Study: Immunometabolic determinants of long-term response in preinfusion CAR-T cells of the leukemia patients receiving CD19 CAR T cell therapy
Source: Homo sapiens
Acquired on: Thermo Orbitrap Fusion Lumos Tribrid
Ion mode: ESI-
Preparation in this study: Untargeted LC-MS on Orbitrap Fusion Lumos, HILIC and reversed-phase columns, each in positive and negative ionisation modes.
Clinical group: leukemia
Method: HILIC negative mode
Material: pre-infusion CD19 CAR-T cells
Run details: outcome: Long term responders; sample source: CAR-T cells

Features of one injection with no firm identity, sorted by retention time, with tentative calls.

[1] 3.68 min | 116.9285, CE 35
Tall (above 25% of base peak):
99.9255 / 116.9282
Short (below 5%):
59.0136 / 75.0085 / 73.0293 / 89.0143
Reads as inorganic or metal-containing ion. This scan alone may not settle the call.

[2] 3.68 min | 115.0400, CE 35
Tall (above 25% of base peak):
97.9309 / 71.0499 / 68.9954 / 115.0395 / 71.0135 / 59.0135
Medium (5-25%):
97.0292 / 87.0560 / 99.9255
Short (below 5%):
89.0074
Composition C5H7O3-; not identified further. The spectrum may be mixed.

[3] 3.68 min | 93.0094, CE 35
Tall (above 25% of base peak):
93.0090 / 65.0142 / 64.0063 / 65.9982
Tentatively 2-(hydroxymethylidene)propanedinitrile, N#CC(C#N)=CO (C4H2N2O, [M-H]-).
Chance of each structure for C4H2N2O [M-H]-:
  0.52 2-(hydroxymethylidene)propanedinitrile, N#CC(C#N)=CO
  0.48 not listed
Peaks:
  93.0090 C4HN2O- precursor
  65.9982 C3NO-
  65.0142 C3HN2-
  64.0063 C3N2-•

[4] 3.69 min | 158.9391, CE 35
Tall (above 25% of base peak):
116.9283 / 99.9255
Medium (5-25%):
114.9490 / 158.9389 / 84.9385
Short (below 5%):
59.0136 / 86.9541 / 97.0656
Reads as inorganic or metal-containing ion.

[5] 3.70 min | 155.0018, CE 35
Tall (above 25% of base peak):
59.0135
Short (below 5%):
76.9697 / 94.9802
Ion formula probably C3H7O5S-. The call may need more than this one scan.
Chance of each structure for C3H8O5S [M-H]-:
  0.45 LLQ, O=S(=O)(O)CC(O)CO
  0.03 2,2-dihydroxypropane-1-sulfonic acid, CC(O)(O)CS(=O)(=O)O
  0.52 not listed
Peaks:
  59.0135 C2H3O2-

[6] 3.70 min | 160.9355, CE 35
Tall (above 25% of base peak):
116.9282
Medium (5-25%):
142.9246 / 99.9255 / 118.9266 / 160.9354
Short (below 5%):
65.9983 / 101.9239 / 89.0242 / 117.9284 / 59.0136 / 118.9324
Reads as inorganic or metal-containing ion.

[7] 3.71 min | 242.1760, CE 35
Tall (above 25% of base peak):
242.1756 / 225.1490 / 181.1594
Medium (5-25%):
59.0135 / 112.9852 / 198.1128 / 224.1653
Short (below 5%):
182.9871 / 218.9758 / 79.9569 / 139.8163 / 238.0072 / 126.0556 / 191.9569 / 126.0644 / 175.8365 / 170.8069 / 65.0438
Ion C13H24NO3-, likely [M-H]- of C13H25NO3; structure open.
Chance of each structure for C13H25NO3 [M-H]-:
  0.07 13-amino-13-oxotridecanoic acid, NC(=O)CCCCCCCCCCCC(=O)O (in silico)
  0.04 2-amino-4-oxotridecanoic acid, CCCCCCCCCC(=O)CC(N)C(=O)O
  0.89 not listed
Peaks:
  242.1756 C13H24NO3- precursor
  225.1490 C13H21O3-
  224.1653 C13H22NO2-
  198.1128 C10H16NO3-
  181.1594 C12H21O-
  126.0556 C6H8NO2-
  59.0135 C2H3O2-

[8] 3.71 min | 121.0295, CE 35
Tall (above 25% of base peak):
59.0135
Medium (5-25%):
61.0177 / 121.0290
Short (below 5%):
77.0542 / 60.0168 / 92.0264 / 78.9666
No annotation.

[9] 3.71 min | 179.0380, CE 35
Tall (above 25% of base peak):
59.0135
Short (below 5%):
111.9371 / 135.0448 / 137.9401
Ion formula probably C6H11O4S-.
Peaks:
  59.0135 C2H3O2-

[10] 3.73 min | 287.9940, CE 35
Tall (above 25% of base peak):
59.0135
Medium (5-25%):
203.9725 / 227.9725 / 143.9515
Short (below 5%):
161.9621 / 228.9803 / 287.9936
Low-mass fragments fit 59.0135 C2H3O2-. Formula candidates: C8H8N3O5P2- 0.08.

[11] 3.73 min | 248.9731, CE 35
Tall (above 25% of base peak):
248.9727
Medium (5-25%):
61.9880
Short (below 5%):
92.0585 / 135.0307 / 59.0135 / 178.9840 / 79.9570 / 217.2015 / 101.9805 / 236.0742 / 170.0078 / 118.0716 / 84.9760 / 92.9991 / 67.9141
Not annotated.

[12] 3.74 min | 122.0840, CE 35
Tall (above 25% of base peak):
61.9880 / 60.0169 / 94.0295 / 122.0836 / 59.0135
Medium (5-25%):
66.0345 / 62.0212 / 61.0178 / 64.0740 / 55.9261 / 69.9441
Low-mass fragments fit 66.0345 C4H4N-.

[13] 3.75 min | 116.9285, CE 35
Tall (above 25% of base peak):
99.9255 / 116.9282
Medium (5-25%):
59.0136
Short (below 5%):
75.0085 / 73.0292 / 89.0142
Reads as inorganic or metal-containing ion. This scan alone may not settle the call.

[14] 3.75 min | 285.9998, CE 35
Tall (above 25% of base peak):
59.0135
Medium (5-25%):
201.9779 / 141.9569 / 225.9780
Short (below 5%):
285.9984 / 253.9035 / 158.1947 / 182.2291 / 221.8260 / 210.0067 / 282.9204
Low-mass fragments fit 59.0135 C2H3O2-. Formula candidates: C5H10N3O7P2- 0.11.

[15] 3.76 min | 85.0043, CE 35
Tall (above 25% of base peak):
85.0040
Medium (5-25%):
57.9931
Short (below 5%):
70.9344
Ion C2HN2O2-, likely [M-H]- of C2H2N2O2; structure open. This scan alone may not settle the call.
Chance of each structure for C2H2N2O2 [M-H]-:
  0.43 1-cyano-N-hydroxyformamide, N#CC(=O)NO
  0.08 Furoxan, [O-][n+]1ccno1
  0.49 not listed
Peaks:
  85.0040 C2HN2O2- precursor
  57.9931 CNO2-

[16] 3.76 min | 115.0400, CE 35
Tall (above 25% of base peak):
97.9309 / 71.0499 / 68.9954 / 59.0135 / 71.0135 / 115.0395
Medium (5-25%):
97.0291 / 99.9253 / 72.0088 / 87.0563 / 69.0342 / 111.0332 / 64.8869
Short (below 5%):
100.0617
Composition C5H7O3-; not identified further. The spectrum may be mixed.

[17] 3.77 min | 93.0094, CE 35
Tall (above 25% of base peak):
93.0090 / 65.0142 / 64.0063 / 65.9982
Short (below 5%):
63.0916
Tentatively 2-(hydroxymethylidene)propanedinitrile, N#CC(C#N)=CO (C4H2N2O, [M-H]-).
Chance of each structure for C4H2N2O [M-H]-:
  0.52 2-(hydroxymethylidene)propanedinitrile, N#CC(C#N)=CO
  0.48 not listed
Peaks:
  93.0090 C4HN2O- precursor
  65.9982 C3NO-
  65.0142 C3HN2-
  64.0063 C3N2-•

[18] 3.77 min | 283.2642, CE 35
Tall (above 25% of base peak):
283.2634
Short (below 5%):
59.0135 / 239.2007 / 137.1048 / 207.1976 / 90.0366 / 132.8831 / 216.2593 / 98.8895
Ion C18H35O2-, likely [M-H]- of C18H36O2; structure open.

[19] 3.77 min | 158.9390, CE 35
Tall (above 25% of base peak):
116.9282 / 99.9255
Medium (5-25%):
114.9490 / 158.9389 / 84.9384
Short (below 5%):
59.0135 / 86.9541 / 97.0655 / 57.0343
Reads as inorganic or metal-containing ion.

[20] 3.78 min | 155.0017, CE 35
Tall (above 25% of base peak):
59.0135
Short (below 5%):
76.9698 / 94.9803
Ion formula probably C3H7O5S-. The call may need more than this one scan.
Chance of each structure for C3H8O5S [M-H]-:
  0.45 LLQ, O=S(=O)(O)CC(O)CO
  0.03 2,2-dihydroxypropane-1-sulfonic acid, CC(O)(O)CS(=O)(=O)O
  0.52 not listed
Peaks:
  59.0135 C2H3O2-

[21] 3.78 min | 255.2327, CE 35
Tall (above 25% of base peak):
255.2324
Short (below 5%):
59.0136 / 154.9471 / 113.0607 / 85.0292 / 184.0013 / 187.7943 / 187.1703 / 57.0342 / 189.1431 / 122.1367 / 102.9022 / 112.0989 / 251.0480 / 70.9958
Composition C16H31O2-; not identified further.

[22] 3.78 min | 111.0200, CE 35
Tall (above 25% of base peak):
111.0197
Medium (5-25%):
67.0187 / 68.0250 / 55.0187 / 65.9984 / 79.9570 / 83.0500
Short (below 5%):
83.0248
Composition C4H3N2O2-; not identified further.

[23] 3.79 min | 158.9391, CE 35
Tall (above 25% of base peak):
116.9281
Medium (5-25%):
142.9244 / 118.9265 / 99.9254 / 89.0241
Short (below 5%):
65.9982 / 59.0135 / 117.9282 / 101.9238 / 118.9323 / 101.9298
Reads as inorganic or metal-containing ion.

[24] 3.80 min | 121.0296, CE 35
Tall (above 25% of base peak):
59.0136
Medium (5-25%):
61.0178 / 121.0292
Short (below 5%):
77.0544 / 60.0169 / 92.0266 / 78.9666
Unassigned.

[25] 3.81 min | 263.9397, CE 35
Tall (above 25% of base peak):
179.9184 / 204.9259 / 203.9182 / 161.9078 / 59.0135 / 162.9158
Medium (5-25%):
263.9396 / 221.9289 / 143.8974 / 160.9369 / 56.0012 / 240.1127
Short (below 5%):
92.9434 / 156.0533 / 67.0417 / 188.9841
Reads as inorganic or metal-containing ion.
